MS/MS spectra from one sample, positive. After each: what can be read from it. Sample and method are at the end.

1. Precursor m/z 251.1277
> 40 % | 119.086 [C9H11+]; 145.101 [C11H13+]; 159.117 [C12H15+ (loss of C2H4O4)]; 177.091 [C11H13O2+ (loss of C3H6O2)]; 187.112 [C13H15O+ (loss of CH2O2 + H2O)]; 191.107 [C12H15O2+ (loss of C2H4O2)]; 205.086 [C12H13O3+ (loss of C2H6O)]; 205.122 [C13H17O2+ (loss of CH2O2)]; 233.116; 233.153; 251.129 [precursor]
10–40 % | 81.070 [C6H9+]; 93.070 [C7H9+]; 95.049 [C6H7O+]; 105.070 [C8H9+]; 107.086 [C8H11+]; 109.065 [C7H9O+]; 121.101 [C9H13+]; 123.080 [C8H11O+]; 131.086 [C10H11+]; 133.101 [C10H13+]; 135.080 [C9H11O+]; 135.117 [C10H15+]; 145.066 [C10H9O+]; 147.080 [C10H11O+]; 149.060 [C9H9O2+]; 149.096 [C10H13O+]; 159.081 [C11H11O+ (loss of C3H8O3)]; 161.096 [C11H13O+ (loss of C3H6O3)]; 163.075 [C10H11O2+ (loss of C4H8O2)]; 163.112 [C11H15O+ (loss of C3H4O3)]; 173.096 [C12H13O+ (loss of C2H6O3)]; 177.127 [C12H17O+ (loss of C2H2O3)]; 187.075 [C12H11O2+ (loss of C2H8O2)]; 191.070 [C11H11O3+ (loss of C3H8O)]; 233.081
What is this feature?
Ion C14H19O4+, likely [M+H]+ of C14H18O4; structure open. Confidence 0.90. RT = 0.1 min

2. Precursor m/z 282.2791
> 40 % | 83.086 [C6H11+]; 97.101 [C7H13+]; 282.279 [precursor]
10–40 % | 81.070 [C6H9+]; 93.070 [C7H9+]; 95.086 [C7H11+]; 97.065 [C6H9O+]; 100.076 [C5H10NO+]; 107.085 [C8H11+]; 109.101 [C8H13+]; 111.081 [C7H11O+]; 111.117 [C8H15+]; 114.092 [C6H12NO+]; 121.101 [C9H13+]; 123.117 [C9H15+]; 128.107 [C7H14NO+]; 135.117 [C10H15+]; 149.132 [C11H17+]; 247.242 [C18H31+ (loss of H2O + NH3)]; 264.126; 265.253 [C18H33O+ (loss of NH3)]
≤ 10 % | 79.054 [C6H7+]; 85.101 [C6H13+]; 86.060 [C4H8NO+]; 125.096 [C8H13O+]; 139.111 [C9H15O+]; 142.123 [C8H16NO+]; 163.149; 170.154 [C10H20NO+]; 177.163; 222.115; 236.095; 236.131; 246.118; 265.109; 265.143
Best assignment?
A weak lead: FA 18:1 amide, C18H35NO, [M+H]+. Confidence 0.63. RT = 0.2 min

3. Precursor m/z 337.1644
> 40 % | 318.906; 319.154 [C18H23O5+ (loss of H2O)]; 337.166 [precursor]
10–40 % | 107.085 [C8H11+]; 119.086 [C9H11+]; 133.101 [C10H13+]; 145.102 [C11H13+]; 149.096 [C10H13O+]; 157.101 [C12H13+]; 159.081 [C11H11O+]; 159.117 [C12H15+]; 161.096 [C11H13O+]; 171.117 [C13H15+]; 173.096 [C12H13O+]; 175.112 [C12H15O+]; 185.096 [C13H13O+]; 185.132 [C14H17+]; 187.112 [C13H15O+]; 189.090 [C12H13O2+]; 203.107 [C13H15O2+]; 213.092; 213.128 [C15H17O+]; 217.087 [C13H13O3+]; 217.122 [C14H17O2+]; 227.107 [C15H15O2+]; 231.101 [C14H15O3+]; 231.137 [C15H19O2+]; 245.118 [C15H17O3+ (loss of C3H8O3)]; 245.154 [C16H21O2+ (loss of C2H4O4)]; 259.133 [C16H19O3+ (loss of C2H6O3)]; 273.112 [C16H17O4+ (loss of C2H8O2)]; 273.148 [C17H21O3+ (loss of CH2O2 + H2O)]; 291.123 [C16H19O5+ (loss of C2H6O)]; 291.159 [C17H23O4+ (loss of CH2O2)]; 301.143 [C18H21O4+ (loss of 2 H2O)]; 319.118
Best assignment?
Ion C18H25O6+, likely [M+H]+ of C18H24O6; structure open. Confidence 0.92. RT = 0.2 min

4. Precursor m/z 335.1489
> 40 % | 243.138 [C16H19O2+ (loss of C2H4O4)]; 271.134 [C17H19O3+ (loss of CH2O2 + H2O)]; 289.145; 316.909; 317.140; 317.176; 335.151 [precursor]
10–40 % | 81.070 [C6H9+]; 109.065 [C7H9O+]; 119.085 [C9H11+]; 133.102 [C10H13+]; 135.081 [C9H11O+]; 145.101 [C11H13+]; 147.117 [C11H15+]; 157.102 [C12H13+]; 159.117 [C12H15+]; 161.097 [C11H13O+]; 171.117 [C13H15+]; 173.097 [C12H13O+]; 173.133 [C13H17+]; 175.112 [C12H15O+]; 187.112 [C13H15O+]; 197.133 [C15H17+]; 201.091 [C13H13O2+]; 201.127 [C14H17O+]; 211.112 [C15H15O+]; 215.107 [C14H15O2+]; 229.087 [C14H13O3+]; 229.122 [C15H17O2+]; 257.117 [C16H17O3+ (loss of C2H6O3)]; 257.154 [C17H21O2+ (loss of CH2O4)]; 271.170; 275.129; 299.129; 299.165; 317.104
What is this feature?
Ion C18H23O6+, likely [M+H]+ of C18H22O6; structure open. Confidence 0.72. RT = 0.2 min

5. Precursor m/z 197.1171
> 40 % | 107.086 [C8H11+ (loss of C3H6O3)]; 133.101 [C10H13+ (loss of CH2O2 + H2O)]; 135.117 [C10H15+ (loss of CH2O3)]; 151.076 [C9H11O2+ (loss of C2H6O)]; 179.107 [C11H15O2+ (loss of H2O)]; 197.117 [precursor]
10–40 % | 81.070 [C6H9+]; 83.049 [C5H7O+]; 91.054 [C7H7+]; 93.070 [C7H9+]; 95.049 [C6H7O+]; 95.086 [C7H11+]; 105.070 [C8H9+ (loss of C3H8O3)]; 109.065 [C7H9O+ (loss of C4H8O2)]; 109.101 [C8H13+ (loss of C3H4O3)]; 119.086 [C9H11+ (loss of C2H6O3)]; 123.044 [C7H7O2+ (loss of C4H10O)]; 123.080 [C8H11O+ (loss of C3H6O2)]; 133.065 [C9H9O+ (loss of C2H8O2)]; 137.060 [C8H9O2+ (loss of C3H8O)]; 137.096 [C9H13O+ (loss of C2H4O2)]; 141.055 [C7H9O3+ (loss of C4H8)]; 151.112 [C10H15O+ (loss of CH2O2)]; 155.070 [C8H11O3+ (loss of C3H6)]; 161.096 [C11H13O+ (loss of 2 H2O)]; 179.071
≤ 10 % | 79.054 [C6H7+]; 97.065 [C6H9O+]; 99.044 [C5H7O2+ (loss of C6H10O)]; 121.065 [C8H9O+ (loss of C3H8O2)]; 123.117 [C9H15+ (loss of C2H2O3)]; 125.096 [C8H13O+ (loss of C3H4O2)]; 135.081 [C9H11O+ (loss of C2H6O2)]; 151.039; 169.086 [C9H13O3+ (loss of C2H4)]; 169.100
Which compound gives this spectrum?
[M+H]+ of C11H16O3; probably Loliolide, CC1(C)CC(O)CC2(C)OC(=O)C=C12 or a near isomer. Class: Benzofurans. Confidence 0.77. RT = 0.2 min.
Ranked candidates for C11H16O3 [M+H]+: Loliolide, CC1(C)CC(O)CC2(C)OC(=O)C=C12, p=0.41; none of these, p=0.59

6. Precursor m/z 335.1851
> 40 % | 119.086 [C9H11+]; 159.117 [C12H15+]; 173.096 [C12H13O+]; 187.112 [C13H15O+]; 215.107 [C14H15O2+]; 229.123 [C15H17O2+]; 243.138 [C16H19O2+ (loss of C3H8O3)]; 271.133 [C17H19O3+ (loss of C2H8O2)]; 289.143 [C17H21O4+ (loss of C2H6O)]; 316.909; 317.139; 317.175 [C19H25O4+ (loss of H2O)]; 335.186 [precursor]
10–40 % | 83.050 [C5H7O+]; 105.070 [C8H9+]; 107.085 [C8H11+]; 109.065 [C7H9O+]; 123.080 [C8H11O+]; 143.086 [C11H11+]; 145.101 [C11H13+]; 157.101 [C12H13+]; 159.081 [C11H11O+]; 161.096 [C11H13O+]; 171.117 [C13H15+]; 175.112 [C12H15O+]; 183.117 [C14H15+]; 189.091 [C12H13O2+]; 201.091 [C13H13O2+]; 201.128 [C14H17O+]; 215.143 [C15H19O+]; 225.127 [C16H17O+]; 257.118 [C16H17O3+ (loss of C3H10O2)]; 271.169 [C18H23O2+ (loss of CH2O2 + H2O)]; 289.180 [C18H25O3+ (loss of CH2O2)]; 299.128; 299.165 [C19H23O3+ (loss of 2 H2O)]
What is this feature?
Composition C19H27O5+; not identified further. Confidence 1.00. RT = 0.3 min

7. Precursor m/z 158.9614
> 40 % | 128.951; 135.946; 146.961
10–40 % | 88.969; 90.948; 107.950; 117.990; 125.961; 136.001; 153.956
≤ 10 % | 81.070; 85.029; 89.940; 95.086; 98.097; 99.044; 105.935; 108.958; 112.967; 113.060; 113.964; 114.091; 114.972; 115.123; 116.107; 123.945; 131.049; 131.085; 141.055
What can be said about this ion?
Likely inorganic or metal-containing ion. Confidence 0.80. RT = 0.5 min

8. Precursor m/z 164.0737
> 40 % | 146.063 [C6H12NOS+ (loss of H2O)]
10–40 % | 96.995; 100.024; 119.049; 164.072 [precursor]
≤ 10 % | 75.044; 82.014; 87.044; 93.070; 115.006; 118.035; 120.047; 122.027; 122.060; 136.075; 146.030
What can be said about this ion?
Tentative composition C6H14NO2S+. Another ion of the same compound would help confirm this. Confidence 0.85. RT = 0.6 min

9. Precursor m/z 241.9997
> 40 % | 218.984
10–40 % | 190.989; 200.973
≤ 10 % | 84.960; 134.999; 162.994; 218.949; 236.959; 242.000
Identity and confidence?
Likely inorganic or metal-containing ion. Confidence 0.80. RT = 0.6 min

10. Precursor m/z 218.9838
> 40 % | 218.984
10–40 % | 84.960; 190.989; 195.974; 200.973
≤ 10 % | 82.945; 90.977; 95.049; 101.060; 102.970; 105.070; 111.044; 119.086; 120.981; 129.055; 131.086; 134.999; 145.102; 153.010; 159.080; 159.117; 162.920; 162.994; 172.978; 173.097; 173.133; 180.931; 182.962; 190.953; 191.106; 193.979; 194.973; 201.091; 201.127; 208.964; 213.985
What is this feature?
Likely inorganic or metal-containing ion. Confidence 0.80. RT = 0.6 min

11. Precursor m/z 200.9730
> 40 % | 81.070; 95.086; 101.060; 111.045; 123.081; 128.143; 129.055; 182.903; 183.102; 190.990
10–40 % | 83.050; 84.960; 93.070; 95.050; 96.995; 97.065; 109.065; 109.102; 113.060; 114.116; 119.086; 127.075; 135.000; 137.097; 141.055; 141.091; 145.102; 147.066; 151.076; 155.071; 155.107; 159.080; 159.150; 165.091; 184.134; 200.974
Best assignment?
No confident formula. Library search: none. RT = 0.6 min

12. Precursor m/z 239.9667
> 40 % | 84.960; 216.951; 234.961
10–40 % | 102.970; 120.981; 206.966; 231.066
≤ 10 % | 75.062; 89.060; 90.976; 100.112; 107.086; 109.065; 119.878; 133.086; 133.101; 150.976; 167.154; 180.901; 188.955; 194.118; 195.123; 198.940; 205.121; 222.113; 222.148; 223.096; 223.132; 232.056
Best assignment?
Likely inorganic or metal-containing ion. Confidence 0.80. RT = 0.6 min

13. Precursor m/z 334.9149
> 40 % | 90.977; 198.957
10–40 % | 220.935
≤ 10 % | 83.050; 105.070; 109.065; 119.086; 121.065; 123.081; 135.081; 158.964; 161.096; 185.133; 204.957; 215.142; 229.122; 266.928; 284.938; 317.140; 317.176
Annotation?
Likely inorganic or metal-containing ion. Confidence 0.80. RT = 0.6 min

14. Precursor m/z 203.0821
> 40 % | 185.072 [C6H14N2NaOS+ (loss of H2O)]; 203.083 [precursor]
10–40 % | 167.061
≤ 10 % | 79.055 [C6H7+]; 93.071; 97.102; 98.993; 105.070; 107.086; 119.086; 125.096; 129.069; 143.086; 144.102; 145.102; 157.101; 158.146; 161.096; 175.074; 175.112; 185.096
Identity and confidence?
Ion C6H16N2NaO2S+, likely [M+Na]+ of C6H16N2O2S; structure open. Another ion of the same compound would help confirm this. Confidence 0.71. RT = 0.6 min

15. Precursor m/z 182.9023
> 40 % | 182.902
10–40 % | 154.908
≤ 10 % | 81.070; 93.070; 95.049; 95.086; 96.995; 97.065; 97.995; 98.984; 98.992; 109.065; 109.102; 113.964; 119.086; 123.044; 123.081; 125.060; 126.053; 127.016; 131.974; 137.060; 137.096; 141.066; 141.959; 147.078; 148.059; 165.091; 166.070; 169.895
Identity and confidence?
Likely inorganic or metal-containing ion. This scan alone may not settle the call. Confidence 0.78. RT = 0.6 min

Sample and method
Source given for the study: environmental samples
Acquired on: Q Exactive
Preparation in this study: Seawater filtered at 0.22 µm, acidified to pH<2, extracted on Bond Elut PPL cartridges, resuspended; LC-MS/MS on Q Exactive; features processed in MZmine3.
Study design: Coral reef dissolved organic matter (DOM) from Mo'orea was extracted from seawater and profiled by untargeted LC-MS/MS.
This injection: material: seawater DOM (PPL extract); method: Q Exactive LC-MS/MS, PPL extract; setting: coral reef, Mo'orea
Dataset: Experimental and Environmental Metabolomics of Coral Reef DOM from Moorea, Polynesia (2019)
